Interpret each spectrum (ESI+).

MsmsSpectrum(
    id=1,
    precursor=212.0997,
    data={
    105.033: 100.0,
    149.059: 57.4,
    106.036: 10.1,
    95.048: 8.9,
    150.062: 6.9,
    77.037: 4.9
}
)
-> [M+H]+ of C11H14O4, probably 2-(2-Hydroxyethoxy)ethyl benzoate, O=C(OCCOCCO)c1ccccc1. Class: Benzene and substituted derivatives. What was isolated is the M+1 isotope of that ion. Elutes at 223 s.

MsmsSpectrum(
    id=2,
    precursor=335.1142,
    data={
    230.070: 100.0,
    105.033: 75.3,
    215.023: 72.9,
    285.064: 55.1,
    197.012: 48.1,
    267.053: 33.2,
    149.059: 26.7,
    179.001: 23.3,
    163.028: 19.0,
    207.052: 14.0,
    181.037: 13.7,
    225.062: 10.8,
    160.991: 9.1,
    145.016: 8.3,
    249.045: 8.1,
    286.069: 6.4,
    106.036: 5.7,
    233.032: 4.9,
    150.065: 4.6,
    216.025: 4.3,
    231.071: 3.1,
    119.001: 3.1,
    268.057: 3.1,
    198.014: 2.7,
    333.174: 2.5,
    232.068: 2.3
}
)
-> Likely metal adduct ion. Elutes at 224 s.

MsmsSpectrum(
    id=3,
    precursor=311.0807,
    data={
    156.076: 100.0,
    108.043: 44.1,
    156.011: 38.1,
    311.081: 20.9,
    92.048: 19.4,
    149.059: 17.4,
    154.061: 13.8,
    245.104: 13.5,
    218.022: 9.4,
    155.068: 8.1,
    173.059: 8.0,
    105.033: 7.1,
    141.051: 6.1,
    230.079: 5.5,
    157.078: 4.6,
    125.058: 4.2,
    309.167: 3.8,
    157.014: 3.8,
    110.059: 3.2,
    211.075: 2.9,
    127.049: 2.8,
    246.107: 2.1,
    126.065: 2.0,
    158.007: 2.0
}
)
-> [M+H]+ of C12H14N4O4S, probably Sulfadimethoxine, COc1cc(NS(=O)(=O)c2ccc(N)cc2)nc(OC)n1. Class: Benzene and substituted derivatives. Elutes at 233 s.
Chance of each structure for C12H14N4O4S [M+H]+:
Sulfadimethoxine, COc1cc(NS(=O)(=O)c2ccc(N)cc2)nc(OC)n1, p=78%
sulphamoprine, COc1cc(OC)nc(NS(=O)(=O)c2ccc(N)cc2)n1, p=9%
Sulfadoxine, COc1ncnc(NS(=O)(=O)c2ccc(N)cc2)c1OC, p=5%
not listed, p=8%
Annotated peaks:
m/z 92.048 C6H6N+
m/z 105.033 C7H5O+
m/z 108.043 C6H6NO+
m/z 149.059 C9H9O2+
m/z 154.061 C6H8N3O2+
m/z 156.011 C6H6NO2S+
m/z 156.076 C6H10N3O2+
m/z 218.022 C6H8N3O4S+ loss of C6H7N
m/z 245.104 C12H13N4O2+ loss of H2O2S
m/z 311.081 C12H15N4O4S+ precursor

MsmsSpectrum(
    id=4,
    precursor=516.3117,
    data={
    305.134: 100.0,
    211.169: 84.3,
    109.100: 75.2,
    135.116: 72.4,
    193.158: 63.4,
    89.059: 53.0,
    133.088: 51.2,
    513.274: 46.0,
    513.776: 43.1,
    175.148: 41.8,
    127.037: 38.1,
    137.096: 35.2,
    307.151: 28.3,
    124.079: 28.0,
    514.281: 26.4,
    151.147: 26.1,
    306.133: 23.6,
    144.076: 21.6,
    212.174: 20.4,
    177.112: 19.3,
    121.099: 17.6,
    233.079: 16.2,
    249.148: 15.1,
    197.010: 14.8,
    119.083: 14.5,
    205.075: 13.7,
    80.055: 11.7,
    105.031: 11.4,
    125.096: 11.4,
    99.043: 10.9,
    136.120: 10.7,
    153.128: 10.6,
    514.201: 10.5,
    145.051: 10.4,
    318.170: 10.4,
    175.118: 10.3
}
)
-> Best ion formula, uncertain: C26H46NO9+. A better scan would help confirm this. Elutes at 237 s.
Annotated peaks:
m/z 89.059 C4H9O2+
m/z 99.043 C5H7O2+
m/z 109.100 C8H13+
m/z 119.083 C9H11+
m/z 121.099 C9H13+
m/z 125.096 C8H13O+
m/z 127.037 C6H7O3+
m/z 135.116 C10H15+
m/z 137.096 C9H13O+
m/z 151.147 C11H19+
m/z 153.128 C10H17O+
m/z 175.148 C13H19+
m/z 177.112 C8H17O4+
m/z 193.158 C13H21O+
m/z 211.169 C13H23O2+
m/z 233.079 C13H13O4+
m/z 249.148 C15H21O3+

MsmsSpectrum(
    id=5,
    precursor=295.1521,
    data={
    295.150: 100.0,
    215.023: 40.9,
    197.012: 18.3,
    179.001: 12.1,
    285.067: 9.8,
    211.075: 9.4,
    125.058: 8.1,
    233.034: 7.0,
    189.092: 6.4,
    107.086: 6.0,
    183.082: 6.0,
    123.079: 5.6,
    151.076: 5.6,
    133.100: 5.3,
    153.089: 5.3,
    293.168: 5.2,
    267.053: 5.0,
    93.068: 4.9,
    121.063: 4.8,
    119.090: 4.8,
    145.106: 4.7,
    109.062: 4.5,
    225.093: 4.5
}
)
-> Neutral losses: C6H10O5 to 133.100. By mass alone: 107.086 C8H11+. Elutes at 237 s.

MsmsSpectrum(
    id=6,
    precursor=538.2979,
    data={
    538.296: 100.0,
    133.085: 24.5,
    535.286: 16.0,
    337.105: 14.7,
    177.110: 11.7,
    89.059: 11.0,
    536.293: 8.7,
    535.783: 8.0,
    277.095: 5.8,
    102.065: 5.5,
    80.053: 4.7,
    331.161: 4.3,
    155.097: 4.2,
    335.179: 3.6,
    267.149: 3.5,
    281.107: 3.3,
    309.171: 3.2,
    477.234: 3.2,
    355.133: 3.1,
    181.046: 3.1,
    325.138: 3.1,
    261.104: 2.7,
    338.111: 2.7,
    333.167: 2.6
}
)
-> Best ion formula, uncertain: C26H45NNaO9+. Another ion of the same compound would help confirm this. Elutes at 239 s.
Annotated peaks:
m/z 89.059 C4H9O2+
m/z 133.085 C6H13O3+
m/z 177.110 C8H17O4+
m/z 181.046 C7H10NaO4+
m/z 309.171 C17H25O5+
m/z 333.167 C17H26NaO5+
m/z 335.179 C17H28NaO5+
m/z 538.296 C26H45NNaO9+ precursor

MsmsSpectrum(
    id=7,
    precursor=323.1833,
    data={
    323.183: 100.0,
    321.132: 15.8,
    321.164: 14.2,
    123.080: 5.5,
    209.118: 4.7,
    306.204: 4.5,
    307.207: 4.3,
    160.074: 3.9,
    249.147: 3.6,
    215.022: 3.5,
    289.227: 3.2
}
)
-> The ion is C16H28NaO5+. A better scan would help confirm this. Elutes at 244 s.

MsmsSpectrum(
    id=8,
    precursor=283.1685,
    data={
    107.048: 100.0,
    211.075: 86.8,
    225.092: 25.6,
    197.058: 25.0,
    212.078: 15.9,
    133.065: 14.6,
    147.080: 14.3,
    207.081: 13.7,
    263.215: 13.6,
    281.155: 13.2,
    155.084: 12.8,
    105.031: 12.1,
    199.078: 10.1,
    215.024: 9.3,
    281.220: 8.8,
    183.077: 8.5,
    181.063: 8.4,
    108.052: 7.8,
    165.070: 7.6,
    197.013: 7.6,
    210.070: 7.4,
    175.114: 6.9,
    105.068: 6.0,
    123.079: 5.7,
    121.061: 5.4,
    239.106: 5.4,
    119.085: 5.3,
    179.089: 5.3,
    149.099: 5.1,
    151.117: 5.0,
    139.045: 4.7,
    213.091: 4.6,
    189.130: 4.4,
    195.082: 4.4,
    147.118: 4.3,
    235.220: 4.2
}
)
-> Best ion formula, uncertain: C19H23O2+. Elutes at 247 s.
Annotated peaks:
m/z 105.031 C7H5O+
m/z 105.068 C8H9+
m/z 107.048 C7H7O+
m/z 119.085 C9H11+
m/z 123.079 C8H11O+
m/z 133.065 C9H9O+
m/z 147.080 C10H11O+
m/z 147.118 C11H15+
m/z 155.084 C12H11+
m/z 165.070 C13H9+
m/z 181.063 C13H9O+
m/z 195.082 C14H11O+ loss of C5H12O
m/z 197.058 C13H9O2+ loss of C6H14
m/z 211.075 C14H11O2+ loss of C5H12
m/z 213.091 C14H13O2+ loss of C5H10
m/z 225.092 C15H13O2+ loss of C4H10
m/z 239.106 C16H15O2+ loss of C3H8

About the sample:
Organism: Homo sapiens
MS platform: maXis
Preparation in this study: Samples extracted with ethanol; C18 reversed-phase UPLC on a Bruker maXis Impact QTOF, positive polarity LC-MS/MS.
Material: skin swab
Method: C18 RP-UPLC maXis Impact positive mode
Clinical group: healthy late preterm infant
Tags: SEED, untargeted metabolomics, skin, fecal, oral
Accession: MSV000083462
